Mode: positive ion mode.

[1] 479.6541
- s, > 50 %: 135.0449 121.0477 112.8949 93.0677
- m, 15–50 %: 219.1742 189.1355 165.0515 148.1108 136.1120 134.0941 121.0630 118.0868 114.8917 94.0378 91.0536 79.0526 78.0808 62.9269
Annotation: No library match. Formula: undetermined. Fragments with one fitting formula: 136.1120 C9H14N+, 118.0868 C5H12NO2+. RT = 519 s

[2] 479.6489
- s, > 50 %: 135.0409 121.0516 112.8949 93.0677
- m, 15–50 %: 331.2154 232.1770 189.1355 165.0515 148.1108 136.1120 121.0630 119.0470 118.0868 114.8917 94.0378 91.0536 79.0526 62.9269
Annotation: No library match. Formula: undetermined. Fragments with one fitting formula: 136.1120 C9H14N+, 118.0868 C5H12NO2+. RT = 519 s

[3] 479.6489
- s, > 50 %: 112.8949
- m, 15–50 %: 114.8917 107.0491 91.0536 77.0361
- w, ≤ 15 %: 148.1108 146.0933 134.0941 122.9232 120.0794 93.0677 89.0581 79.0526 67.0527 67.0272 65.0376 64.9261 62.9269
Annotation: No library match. Formula: undetermined. Fragments with one fitting formula: 107.0491 C7H7O+. RT = 519 s

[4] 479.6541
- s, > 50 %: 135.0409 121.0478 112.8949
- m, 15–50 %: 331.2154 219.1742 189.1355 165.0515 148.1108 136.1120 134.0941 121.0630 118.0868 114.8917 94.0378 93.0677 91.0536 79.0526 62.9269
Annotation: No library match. Formula: undetermined. Fragments with one fitting formula: 136.1120 C9H14N+, 118.0868 C5H12NO2+. RT = 520 s

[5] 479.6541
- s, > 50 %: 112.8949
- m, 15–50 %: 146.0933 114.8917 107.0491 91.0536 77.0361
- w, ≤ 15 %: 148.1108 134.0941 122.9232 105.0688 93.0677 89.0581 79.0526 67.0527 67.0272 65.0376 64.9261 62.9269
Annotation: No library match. Formula: undetermined. Fragments with one fitting formula: 107.0491 C7H7O+. RT = 520 s

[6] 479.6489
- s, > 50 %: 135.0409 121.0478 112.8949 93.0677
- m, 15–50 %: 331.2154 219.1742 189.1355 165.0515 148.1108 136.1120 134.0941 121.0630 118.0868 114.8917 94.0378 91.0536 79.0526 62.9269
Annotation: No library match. Formula: undetermined. Fragments with one fitting formula: 136.1120 C9H14N+, 118.0868 C5H12NO2+. RT = 520 s

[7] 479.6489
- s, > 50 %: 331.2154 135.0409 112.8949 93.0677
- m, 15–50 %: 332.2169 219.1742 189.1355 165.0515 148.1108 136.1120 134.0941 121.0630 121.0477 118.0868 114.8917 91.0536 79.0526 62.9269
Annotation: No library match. Formula: undetermined. Fragments with one fitting formula: 136.1120 C9H14N+, 118.0868 C5H12NO2+. RT = 521 s

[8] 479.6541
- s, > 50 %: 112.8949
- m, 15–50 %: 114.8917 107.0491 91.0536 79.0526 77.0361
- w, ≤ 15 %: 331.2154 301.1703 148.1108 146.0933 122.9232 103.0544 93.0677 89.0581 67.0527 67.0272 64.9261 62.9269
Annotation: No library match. Formula: undetermined. Fragments with one fitting formula: 107.0491 C7H7O+, 103.0544 C8H7+. RT = 521 s

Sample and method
Run details: run type: blank; method: in-house method, reversed-phase LC-HRMS
Accession: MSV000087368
